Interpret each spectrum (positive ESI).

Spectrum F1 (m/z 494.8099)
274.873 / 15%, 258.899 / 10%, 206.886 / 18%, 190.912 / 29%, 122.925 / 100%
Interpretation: Reads as inorganic or metal-containing ion. Estimated probability 0.80. tR 1.8 min.

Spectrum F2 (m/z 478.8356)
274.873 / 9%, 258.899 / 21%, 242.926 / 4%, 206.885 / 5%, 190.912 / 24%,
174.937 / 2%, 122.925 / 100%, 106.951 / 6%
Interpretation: Reads as inorganic or metal-containing ion. Estimated probability 0.80. tR 1.8 min.

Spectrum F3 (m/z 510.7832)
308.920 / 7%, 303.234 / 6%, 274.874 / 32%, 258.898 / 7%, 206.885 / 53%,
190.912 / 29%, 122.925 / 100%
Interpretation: Reads as inorganic or metal-containing ion. Estimated probability 0.80. tR 1.8 min.

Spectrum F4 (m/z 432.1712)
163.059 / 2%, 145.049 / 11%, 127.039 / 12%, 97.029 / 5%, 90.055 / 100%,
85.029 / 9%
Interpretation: Ranked ion formulas (unconfirmed): C15H30NO13+ 0.90. Assuming C15H30NO13+: assigned ions: 145.049 C6H9O4+, 127.039 C6H7O3+, 97.029 C5H5O2+, 85.029 C4H5O2+. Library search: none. tR 1.8 min.

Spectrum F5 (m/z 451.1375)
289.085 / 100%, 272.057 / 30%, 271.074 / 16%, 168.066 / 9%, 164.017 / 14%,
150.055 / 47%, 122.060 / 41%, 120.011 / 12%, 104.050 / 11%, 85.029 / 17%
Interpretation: Neutral losses: C6H10O5 to 289.085, C6H12O6 to 271.074. By mass alone: 168.066 C8H10NO3+, 122.060 C7H8NO+, 104.050 C7H6N+, 85.029 C4H5O2+. Ranked ion formulas (unconfirmed): C17H27N2O10S+ 0.10. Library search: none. tR 1.9 min.

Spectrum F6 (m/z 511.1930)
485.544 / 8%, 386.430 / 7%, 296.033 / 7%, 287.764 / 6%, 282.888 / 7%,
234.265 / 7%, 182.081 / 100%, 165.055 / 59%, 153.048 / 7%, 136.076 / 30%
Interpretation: Tentative composition C23H31N2O11+. This ion alone may not settle the call. Estimated probability 0.58. tR 1.9 min.
Peak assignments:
  m/z 136.076 C8H10NO+
  m/z 165.055 C9H9O3+
  m/z 182.081 C9H12NO3+

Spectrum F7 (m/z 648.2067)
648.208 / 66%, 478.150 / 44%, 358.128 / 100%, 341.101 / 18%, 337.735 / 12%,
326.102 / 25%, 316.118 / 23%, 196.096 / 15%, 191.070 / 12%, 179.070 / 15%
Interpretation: Likely formula C34H33NO12 ([M+H]+, ion C34H34NO12+). Estimated probability 0.89. tR 2.0 min.
Peak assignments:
  m/z 179.070 C10H11O3+
  m/z 191.070 C11H11O3+
  m/z 316.118 C17H18NO5+
  m/z 326.102 C18H16NO5+
  m/z 341.101 C19H17O6+
  m/z 358.128 C19H20NO6+
  m/z 478.150 C26H24NO8+
  m/z 648.208 precursor

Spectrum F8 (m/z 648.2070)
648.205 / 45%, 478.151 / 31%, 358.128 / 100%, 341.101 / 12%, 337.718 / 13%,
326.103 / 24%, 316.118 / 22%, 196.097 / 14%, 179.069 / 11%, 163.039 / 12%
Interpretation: Likely formula C34H33NO12 ([M+H]+, ion C34H34NO12+). Estimated probability 0.88. tR 2.0 min.
Peak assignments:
  m/z 163.039 C9H7O3+
  m/z 196.097 C10H14NO3+
  m/z 316.118 C17H18NO5+
  m/z 326.103 C18H16NO5+
  m/z 341.101 C19H17O6+
  m/z 358.128 C19H20NO6+
  m/z 478.151 C26H24NO8+
  m/z 648.205 precursor

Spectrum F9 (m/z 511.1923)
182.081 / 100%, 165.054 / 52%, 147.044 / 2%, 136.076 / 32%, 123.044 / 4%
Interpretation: Ranked ion formulas (unconfirmed): C23H31N2O11+ 0.45. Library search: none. tR 2.2 min.

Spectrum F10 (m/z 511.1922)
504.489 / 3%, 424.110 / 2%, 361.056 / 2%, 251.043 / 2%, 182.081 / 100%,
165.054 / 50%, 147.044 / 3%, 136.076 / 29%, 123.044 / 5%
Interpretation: Ranked ion formulas (unconfirmed): C23H31N2O11+ 0.40. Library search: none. tR 2.2 min.

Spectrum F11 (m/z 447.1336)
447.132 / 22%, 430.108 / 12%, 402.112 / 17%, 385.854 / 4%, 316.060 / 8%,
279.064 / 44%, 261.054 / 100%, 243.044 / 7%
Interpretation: Neutral losses: NH3 to 430.108, CH3NO to 402.112. Ranked ion formulas (unconfirmed): C20H23N4O6S+ 0.52; C28H19N2O4+ 0.44. Assuming C20H23N4O6S+: fragment formulas: 430.108 C20H20N3O6S+, 402.112 C19H20N3O5S+. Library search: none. tR 3.3 min.

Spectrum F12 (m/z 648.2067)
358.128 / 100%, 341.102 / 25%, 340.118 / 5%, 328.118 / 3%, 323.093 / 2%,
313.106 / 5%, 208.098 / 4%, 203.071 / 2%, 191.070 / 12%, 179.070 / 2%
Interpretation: Likely formula C34H33NO12 ([M+H]+, ion C34H34NO12+). Estimated probability 0.72. tR 3.4 min.
Peak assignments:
  m/z 191.070 C11H11O3+
  m/z 313.106 C18H17O5+
  m/z 340.118 C19H18NO5+
  m/z 341.102 C19H17O6+
  m/z 358.128 C19H20NO6+

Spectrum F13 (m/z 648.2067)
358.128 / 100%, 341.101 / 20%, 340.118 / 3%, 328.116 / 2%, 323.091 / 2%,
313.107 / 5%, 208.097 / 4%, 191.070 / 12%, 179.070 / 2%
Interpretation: Likely formula C34H33NO12 ([M+H]+, ion C34H34NO12+). Estimated probability 0.72. tR 3.4 min.
Peak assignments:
  m/z 191.070 C11H11O3+
  m/z 313.107 C18H17O5+
  m/z 341.101 C19H17O6+
  m/z 358.128 C19H20NO6+

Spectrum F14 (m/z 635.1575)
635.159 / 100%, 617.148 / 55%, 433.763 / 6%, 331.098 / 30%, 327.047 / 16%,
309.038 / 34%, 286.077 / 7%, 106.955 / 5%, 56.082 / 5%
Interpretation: Likely formula C27H32O16 ([M+Na]+, ion C27H32NaO16+). Estimated probability 0.84. tR 3.4 min.
Peak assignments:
  m/z 309.038 C15H10NaO6+
  m/z 327.047 C15H12NaO7+
  m/z 331.098 C21H15O4+
  m/z 617.148 C27H30NaO15+ loss of H2O
  m/z 635.159 precursor

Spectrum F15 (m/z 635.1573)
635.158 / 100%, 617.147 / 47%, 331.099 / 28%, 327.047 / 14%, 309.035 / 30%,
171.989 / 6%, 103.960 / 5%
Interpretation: Likely formula C27H32O16 ([M+Na]+, ion C27H32NaO16+). Estimated probability 0.85. tR 3.5 min.
Peak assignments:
  m/z 327.047 C15H12NaO7+
  m/z 331.099 C12H20NaO9+
  m/z 617.147 C27H30NaO15+ loss of H2O
  m/z 635.158 precursor

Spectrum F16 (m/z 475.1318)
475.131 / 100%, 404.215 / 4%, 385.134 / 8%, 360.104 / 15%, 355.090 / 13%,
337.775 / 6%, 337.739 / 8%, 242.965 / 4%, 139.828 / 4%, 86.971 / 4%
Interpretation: Ion formula C20H24N2NaO10+; adduct and structure open. This ion alone may not settle the call. tR 3.6 min.

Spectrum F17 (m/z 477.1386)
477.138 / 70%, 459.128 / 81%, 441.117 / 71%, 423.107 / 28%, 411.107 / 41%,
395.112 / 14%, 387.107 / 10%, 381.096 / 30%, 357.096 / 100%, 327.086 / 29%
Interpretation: Tentatively Orientin 7,3'-dimethyl ether, COc1cc(-c2cc(=O)c3c(O)cc(OC)c(C4OC(CO)C(O)C(O)C4O)c3o2)ccc1O or a related isomer (C23H24O11, [M+H]+). Estimated probability 0.52. tR 3.7 min.
Peak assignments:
  m/z 327.086 C18H15O6+
  m/z 357.096 C19H17O7+
  m/z 381.096 C21H17O7+ loss of C2H8O4
  m/z 387.107 C20H19O8+ loss of C3H6O3
  m/z 395.112 C22H19O7+ loss of CH6O4
  m/z 411.107 C22H19O8+ loss of CH6O3
  m/z 423.107 C23H19O8+ loss of 3 H2O
  m/z 441.117 C23H21O9+ loss of 2 H2O
  m/z 459.128 C23H23O10+ loss of H2O
  m/z 477.138 precursor

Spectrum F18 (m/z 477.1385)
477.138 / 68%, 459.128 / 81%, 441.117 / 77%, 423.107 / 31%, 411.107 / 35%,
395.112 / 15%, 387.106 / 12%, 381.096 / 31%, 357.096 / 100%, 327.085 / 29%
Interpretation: Tentatively Orientin 7,3'-dimethyl ether, COc1cc(-c2cc(=O)c3c(O)cc(OC)c(C4OC(CO)C(O)C(O)C4O)c3o2)ccc1O or a related isomer (C23H24O11, [M+H]+). Estimated probability 0.52. tR 3.7 min.
Peak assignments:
  m/z 327.085 C18H15O6+
  m/z 357.096 C19H17O7+
  m/z 381.096 C21H17O7+ loss of C2H8O4
  m/z 387.106 C20H19O8+ loss of C3H6O3
  m/z 395.112 C22H19O7+ loss of CH6O4
  m/z 411.107 C22H19O8+ loss of CH6O3
  m/z 423.107 C23H19O8+ loss of 3 H2O
  m/z 441.117 C23H21O9+ loss of 2 H2O
  m/z 459.128 C23H23O10+ loss of H2O
  m/z 477.138 precursor

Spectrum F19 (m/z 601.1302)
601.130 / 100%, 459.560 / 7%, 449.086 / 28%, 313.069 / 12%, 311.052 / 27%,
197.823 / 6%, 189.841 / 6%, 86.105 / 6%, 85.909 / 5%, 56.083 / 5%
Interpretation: Ion formula C30H26NaO12+; adduct and structure open. This scan alone may not settle the call. Estimated probability 0.94. tR 3.8 min.
Peak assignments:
  m/z 311.052 C15H12NaO6+
  m/z 313.069 C15H14NaO6+
  m/z 601.130 precursor

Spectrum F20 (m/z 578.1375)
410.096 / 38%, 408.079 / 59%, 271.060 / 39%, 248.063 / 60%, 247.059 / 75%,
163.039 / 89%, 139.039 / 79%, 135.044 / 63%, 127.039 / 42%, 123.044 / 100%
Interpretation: By mass alone: 123.044 C7H7O2+. Formula: undetermined. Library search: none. tR 3.9 min.

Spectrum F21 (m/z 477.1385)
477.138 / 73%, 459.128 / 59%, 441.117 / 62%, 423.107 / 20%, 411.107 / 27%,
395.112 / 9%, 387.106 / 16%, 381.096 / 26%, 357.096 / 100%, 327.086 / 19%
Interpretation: Tentatively Orientin 7,3'-dimethyl ether, COc1cc(-c2cc(=O)c3c(O)cc(OC)c(C4OC(CO)C(O)C(O)C4O)c3o2)ccc1O or a related isomer (C23H24O11, [M+H]+). Estimated probability 0.52. tR 4.0 min.
Peak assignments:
  m/z 327.086 C18H15O6+
  m/z 357.096 C19H17O7+
  m/z 381.096 C21H17O7+ loss of C2H8O4
  m/z 387.106 C20H19O8+ loss of C3H6O3
  m/z 395.112 C22H19O7+ loss of CH6O4
  m/z 411.107 C22H19O8+ loss of CH6O3
  m/z 423.107 C23H19O8+ loss of 3 H2O
  m/z 441.117 C23H21O9+ loss of 2 H2O
  m/z 459.128 C23H23O10+ loss of H2O
  m/z 477.138 precursor

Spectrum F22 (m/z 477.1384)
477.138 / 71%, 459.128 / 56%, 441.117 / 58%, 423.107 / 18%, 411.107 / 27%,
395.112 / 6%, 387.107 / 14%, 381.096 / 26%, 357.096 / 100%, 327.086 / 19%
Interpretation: Tentatively Orientin 7,3'-dimethyl ether, COc1cc(-c2cc(=O)c3c(O)cc(OC)c(C4OC(CO)C(O)C(O)C4O)c3o2)ccc1O or a related isomer (C23H24O11, [M+H]+). Estimated probability 0.52. tR 4.0 min.
Peak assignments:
  m/z 327.086 C18H15O6+
  m/z 357.096 C19H17O7+
  m/z 381.096 C21H17O7+ loss of C2H8O4
  m/z 387.107 C20H19O8+ loss of C3H6O3
  m/z 395.112 C22H19O7+ loss of CH6O4
  m/z 411.107 C22H19O8+ loss of CH6O3
  m/z 423.107 C23H19O8+ loss of 3 H2O
  m/z 441.117 C23H21O9+ loss of 2 H2O
  m/z 459.128 C23H23O10+ loss of H2O
  m/z 477.138 precursor

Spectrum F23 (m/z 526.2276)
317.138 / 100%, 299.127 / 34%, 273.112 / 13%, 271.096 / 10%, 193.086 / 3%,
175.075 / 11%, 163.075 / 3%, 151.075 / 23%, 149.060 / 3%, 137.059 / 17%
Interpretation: Tentatively 4,7'-Epoxy-3'-methoxy-4',5,9,9'-lignanetetrol 9'-glucoside, COc1cc(C2Oc3c(O)cc(CCCO)cc3C2COC2OC(CO)C(O)C(O)C2O)ccc1O or a related isomer (C25H32O11, [M+NH4]+). Likely class: 2-arylbenzofuran flavonoids. Estimated probability 0.52. tR 4.0 min.
Peak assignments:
  m/z 137.059 C8H9O2+
  m/z 151.075 C9H11O2+
  m/z 175.075 C11H11O2+
  m/z 271.096 C16H15O4+
  m/z 273.112 C16H17O4+
  m/z 299.127 C18H19O4+
  m/z 317.138 C18H21O5+
Possible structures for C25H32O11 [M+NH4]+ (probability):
  4,7'-Epoxy-3'-methoxy-4',5,9,9'-lignanetetrol 9'-glucoside, COc1cc(C2Oc3c(O)cc(CCCO)cc3C2COC2OC(CO)C(O)C(O)C2O)ccc1O 0.28
  Massonianoside D, COc1cc(C2Oc3c(O)cc(CCCO)cc3C2CO)ccc1OC1OC(CO)C(O)C(O)C1O 0.04
  none of these 0.68

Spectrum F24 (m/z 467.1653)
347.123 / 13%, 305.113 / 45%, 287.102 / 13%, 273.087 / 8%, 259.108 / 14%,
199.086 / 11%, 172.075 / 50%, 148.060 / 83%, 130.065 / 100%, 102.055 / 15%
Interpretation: Tentatively COC(=O)CC(NC(=O)Cc1cn(C2OC(CO)C(O)C(O)C2O)c2ccccc12)C(=O)O or a related isomer (C21H26N2O10, [M+H]+). Likely class: Nucleoside and nucleotide analogues. Estimated probability 0.51. tR 4.0 min.
Peak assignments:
  m/z 102.055 C4H8NO2+
  m/z 130.065 C9H8N+
  m/z 148.060 C5H10NO4+
  m/z 172.075 C11H10NO+
  m/z 199.086 C12H11N2O+
  m/z 259.108 C14H15N2O3+
  m/z 273.087 C14H13N2O4+
  m/z 287.102 C15H15N2O4+
  m/z 305.113 C15H17N2O5+
  m/z 347.123 C17H19N2O6+
Possible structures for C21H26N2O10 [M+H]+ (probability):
  COC(=O)CC(NC(=O)Cc1cn(C2OC(CO)C(O)C(O)C2O)c2ccccc12)C(=O)O 0.14
  COC(=O)C(CC(=O)O)NC(=O)Cc1cn(C2OC(CO)C(O)C(O)C2O)c2ccccc12 0.05
  none of these 0.81

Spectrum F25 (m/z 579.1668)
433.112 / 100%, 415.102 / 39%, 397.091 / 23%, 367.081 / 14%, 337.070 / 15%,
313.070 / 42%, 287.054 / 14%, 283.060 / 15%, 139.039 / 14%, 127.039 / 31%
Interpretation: Tentative composition C25H32NaO14+. This scan alone may not settle the call. Estimated probability 0.80. tR 4.3 min.
Peak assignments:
  m/z 127.039 C6H7O3+
  m/z 139.039 C7H7O3+
  m/z 283.060 C16H11O5+
  m/z 287.054 C15H11O6+
  m/z 337.070 C17H14NaO6+
  m/z 367.081 C18H16NaO7+
  m/z 397.091 C19H18NaO8+
  m/z 415.102 C19H20NaO9+

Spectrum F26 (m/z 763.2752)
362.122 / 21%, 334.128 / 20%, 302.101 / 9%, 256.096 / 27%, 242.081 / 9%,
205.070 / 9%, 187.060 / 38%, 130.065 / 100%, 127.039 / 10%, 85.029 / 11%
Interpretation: By mass alone: 130.065 C9H8N+, 85.029 C4H5O2+. Often a marker: 130.065 (indole methylene); isomers are possible. Formula: undetermined. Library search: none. tR 4.4 min.

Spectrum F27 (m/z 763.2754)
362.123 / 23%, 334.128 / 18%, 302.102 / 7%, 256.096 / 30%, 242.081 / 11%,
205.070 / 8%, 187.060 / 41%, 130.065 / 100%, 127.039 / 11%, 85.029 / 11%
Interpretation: By mass alone: 130.065 C9H8N+, 85.029 C4H5O2+. Often a marker: 130.065 (indole methylene); isomers are possible. Formula: undetermined. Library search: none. tR 4.4 min.

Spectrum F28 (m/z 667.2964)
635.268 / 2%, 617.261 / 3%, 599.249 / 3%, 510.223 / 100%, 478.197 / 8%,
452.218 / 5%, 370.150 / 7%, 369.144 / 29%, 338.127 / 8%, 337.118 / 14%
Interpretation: Likely formula C34H42N4O10 ([M+H]+, ion C34H43N4O10+). Likely class: Tetrapyrroles and derivatives. Estimated probability 0.86. tR 4.4 min.
Peak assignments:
  m/z 337.118 C19H17N2O4+
  m/z 369.144 C20H21N2O5+
  m/z 452.218 C25H30N3O5+
  m/z 478.197 C26H28N3O6+
  m/z 510.223 C27H32N3O7+
Possible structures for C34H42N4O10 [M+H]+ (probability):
  COC(=O)C1C(=O)c2c([nH]c(CC3NC(=O)C(C)=C3CCO)c2C)C1c1[nH]c(CC2NC(=O)C(C(O)CO)=C2C)c(C)c1CCC(=O)O (in silico) 0.16
  none of these 0.84

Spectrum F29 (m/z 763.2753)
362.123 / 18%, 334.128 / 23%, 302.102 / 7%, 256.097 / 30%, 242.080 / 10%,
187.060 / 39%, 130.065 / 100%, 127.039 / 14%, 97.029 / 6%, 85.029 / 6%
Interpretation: By mass alone: 130.065 C9H8N+, 97.029 C5H5O2+, 85.029 C4H5O2+. Often a marker: 130.065 (indole methylene); isomers are possible. Formula: undetermined. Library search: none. tR 4.4 min.

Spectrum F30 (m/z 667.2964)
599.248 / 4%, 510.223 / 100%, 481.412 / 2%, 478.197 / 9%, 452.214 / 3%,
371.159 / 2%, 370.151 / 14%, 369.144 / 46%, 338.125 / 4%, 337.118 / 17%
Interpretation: Likely formula C34H42N4O10 ([M+H]+, ion C34H43N4O10+). This scan alone may not settle the call. Estimated probability 0.82. tR 4.5 min.
Peak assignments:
  m/z 337.118 C19H17N2O4+
  m/z 338.125 C16H20NO7+
  m/z 369.144 C20H21N2O5+
  m/z 370.151 C17H24NO8+
  m/z 478.197 C26H28N3O6+
  m/z 510.223 C27H32N3O7+
Possible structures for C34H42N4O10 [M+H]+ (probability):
  COC(=O)C1C(=O)C2=C(C)C(CC3NC(=O)C(C)=C3CCO)=NC2C1c1[nH]c(CC2NC(=O)C(C(O)CO)=C2C)c(C)c1CCC(=O)O 0.13
  none of these 0.87

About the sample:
Organism: Ochna multiflora
Acquired on: Orbitrap Fusion
Material: flower
Setting: botanical garden, adult live plants
Study: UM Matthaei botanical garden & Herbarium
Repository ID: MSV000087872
